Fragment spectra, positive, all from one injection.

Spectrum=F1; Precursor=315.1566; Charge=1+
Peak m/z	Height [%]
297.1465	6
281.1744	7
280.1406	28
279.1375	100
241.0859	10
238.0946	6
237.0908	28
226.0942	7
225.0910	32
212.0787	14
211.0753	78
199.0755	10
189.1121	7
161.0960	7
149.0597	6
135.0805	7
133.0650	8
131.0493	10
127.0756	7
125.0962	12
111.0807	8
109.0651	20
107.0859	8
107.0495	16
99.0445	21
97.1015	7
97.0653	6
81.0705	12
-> Small ions: 127.0756 C7H11O2+, 111.0807 C7H11O+, 109.0651 C7H9O+, 107.0859 C8H11+, 107.0495 C7H7O+, 99.0445 C5H7O2+, 97.1015 C7H13+, 97.0653 C6H9O+, 81.0705 C6H9+. Elutes at 187 s.

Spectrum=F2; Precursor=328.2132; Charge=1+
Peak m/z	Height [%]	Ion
295.1953	76
265.1431	49	C15H21O4+ (loss of C2H9NO)
209.1205	52	C15H15N+•
167.1065	47	C10H15O2+
155.1087	50
153.0909	51
149.0961	45
139.0754	44	C8H11O2+
137.0978	39
137.0597	73	C8H9O2+
135.0806	50
127.1119	45	C8H15O+
127.0755	86	C7H11O2+
125.0962	68
125.0599	47	C7H9O2+
123.0806	74
121.1014	50
119.0872	45
111.0807	51	C7H11O+
109.0651	74	C7H9O+
107.0859	75	C8H11+
99.0445	100	C5H7O2+
97.0653	62	C6H9O+
95.0860	88	C7H11+
95.0496	54	C6H7O+
93.0703	66	C7H9+
83.0498	49	C5H7O+
81.0705	58	C6H9+
-> Ion formula probably C17H30NO5+. Elutes at 192 s.

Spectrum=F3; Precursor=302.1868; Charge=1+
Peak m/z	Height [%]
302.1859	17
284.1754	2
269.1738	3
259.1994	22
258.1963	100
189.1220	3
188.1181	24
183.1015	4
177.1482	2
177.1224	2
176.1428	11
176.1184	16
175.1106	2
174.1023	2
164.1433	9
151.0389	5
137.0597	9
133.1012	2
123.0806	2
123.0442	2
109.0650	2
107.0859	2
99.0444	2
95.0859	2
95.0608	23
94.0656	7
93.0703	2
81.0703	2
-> Mass differences fit CO2 to 258.1963. Tentative formulas, best first: C17H24N3O2+ (score 0.61, explains 70%). The first would be C17H23N3O2 as [M+H]+. Assuming C17H24N3O2+: main product ions: 258.1963 C16H24N3+, 188.1181 C11H14N3+, 176.1428 C12H18N+, 176.1184 C10H14N3+, 164.1433 C11H18N+, 137.0597 C8H9O2+, 95.0608 C5H7N2+, 94.0656 C6H8N+. Elutes at 194 s.

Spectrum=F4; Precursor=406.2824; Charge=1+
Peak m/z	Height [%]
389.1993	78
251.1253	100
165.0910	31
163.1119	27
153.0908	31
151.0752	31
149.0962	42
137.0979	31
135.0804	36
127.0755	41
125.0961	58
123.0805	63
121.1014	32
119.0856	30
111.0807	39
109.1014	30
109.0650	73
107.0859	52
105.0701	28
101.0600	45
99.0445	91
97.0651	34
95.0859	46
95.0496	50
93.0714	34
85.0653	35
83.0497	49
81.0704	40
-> Small ions: 163.1119 C11H15O+, 127.0755 C7H11O2+, 119.0856 C9H11+, 111.0807 C7H11O+, 109.1014 C8H13+, 109.0650 C7H9O+, 107.0859 C8H11+, 105.0701 C8H9+, 101.0600 C5H9O2+, 99.0445 C5H7O2+, 97.0651 C6H9O+, 95.0859 C7H11+, 95.0496 C6H7O+, 85.0653 C5H9O+, 83.0497 C5H7O+, 81.0704 C6H9+. Elutes at 195 s.

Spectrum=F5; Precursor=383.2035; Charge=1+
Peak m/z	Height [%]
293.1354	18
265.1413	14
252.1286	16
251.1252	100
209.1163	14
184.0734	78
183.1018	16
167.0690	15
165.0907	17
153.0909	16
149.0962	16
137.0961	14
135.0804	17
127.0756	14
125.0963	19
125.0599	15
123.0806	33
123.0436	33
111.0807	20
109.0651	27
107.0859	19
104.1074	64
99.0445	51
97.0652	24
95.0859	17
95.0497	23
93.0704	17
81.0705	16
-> Small ions: 137.0961 C9H13O+, 127.0756 C7H11O2+, 125.0599 C7H9O2+, 111.0807 C7H11O+, 109.0651 C7H9O+, 107.0859 C8H11+, 104.1074 C5H14NO+, 99.0445 C5H7O2+, 97.0652 C6H9O+, 95.0859 C7H11+, 95.0497 C6H7O+, 93.0704 C7H9+, 81.0705 C6H9+. Often a marker: 104.1074 (choline); isomers are possible. Elutes at 192 s.

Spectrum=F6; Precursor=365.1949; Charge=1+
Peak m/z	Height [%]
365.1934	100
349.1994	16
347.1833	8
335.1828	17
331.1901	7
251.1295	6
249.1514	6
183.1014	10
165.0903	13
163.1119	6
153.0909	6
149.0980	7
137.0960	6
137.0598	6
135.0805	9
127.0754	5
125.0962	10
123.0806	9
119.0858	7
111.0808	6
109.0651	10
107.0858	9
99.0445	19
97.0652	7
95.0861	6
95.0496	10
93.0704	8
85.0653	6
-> The ion at 183.1014 would be the monomer if this is a proton-bound dimer. Small ions: 163.1119 C11H15O+, 137.0960 C9H13O+, 127.0754 C7H11O2+, 119.0858 C9H11+, 111.0808 C7H11O+, 109.0651 C7H9O+, 107.0858 C8H11+, 99.0445 C5H7O2+, 97.0652 C6H9O+, 95.0861 C7H11+, 95.0496 C6H7O+, 93.0704 C7H9+, 85.0653 C5H9O+. Elutes at 189 s.

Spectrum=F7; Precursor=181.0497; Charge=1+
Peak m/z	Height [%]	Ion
181.0494	100	C9H9O4+ precursor
171.0651	18
165.0909	5
163.1116	3
163.0753	4
156.1383	4
153.0546	3	C8H9O3+ (loss of CO)
137.0960	4
135.0804	5
125.0599	7	C7H9O2+ (loss of C2O2)
123.0806	26
123.0443	12	C7H7O2+ (loss of C2H2O2)
121.1013	7
121.0649	3
113.9639	5
111.0446	4	C6H7O2+ (loss of C3H2O2)
110.0365	4	C6H6O2+•
109.1015	3
107.0858	5
105.0338	7	C7H5O+ (loss of C2H4O3)
99.0445	5	C5H7O2+ (loss of C4H2O2)
97.0652	7	C6H9O+ (loss of C3O3)
95.0860	6
95.0496	18	C6H7O+ (loss of C3H2O3)
93.0703	8	C7H9+ (loss of C2O4)
85.0289	6	C4H5O2+ (loss of C5H4O2)
81.0705	4	C6H9+ (loss of C3O4)
79.0548	6	C6H7+
-> The ion is C9H9O4+. Elutes at 193 s.

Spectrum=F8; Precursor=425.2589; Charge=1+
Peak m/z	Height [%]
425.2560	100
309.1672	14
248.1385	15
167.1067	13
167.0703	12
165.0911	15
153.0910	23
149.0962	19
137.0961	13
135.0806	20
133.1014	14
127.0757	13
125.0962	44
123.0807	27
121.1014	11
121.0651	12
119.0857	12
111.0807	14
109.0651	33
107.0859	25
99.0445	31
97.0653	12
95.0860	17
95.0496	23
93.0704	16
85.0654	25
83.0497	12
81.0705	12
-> Small ions: 137.0961 C9H13O+, 127.0757 C7H11O2+, 121.0651 C8H9O+, 119.0857 C9H11+, 111.0807 C7H11O+, 109.0651 C7H9O+, 107.0859 C8H11+, 99.0445 C5H7O2+, 97.0653 C6H9O+, 95.0860 C7H11+, 95.0496 C6H7O+, 93.0704 C7H9+, 85.0654 C5H9O+, 83.0497 C5H7O+, 81.0705 C6H9+. Elutes at 186 s.

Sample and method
Source: Homo sapiens
Instrument: Q Exactive
Preparation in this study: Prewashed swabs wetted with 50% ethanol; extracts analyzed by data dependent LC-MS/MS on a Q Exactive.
Material: skin and surface swab
Extract: 50% ethanol swab
Data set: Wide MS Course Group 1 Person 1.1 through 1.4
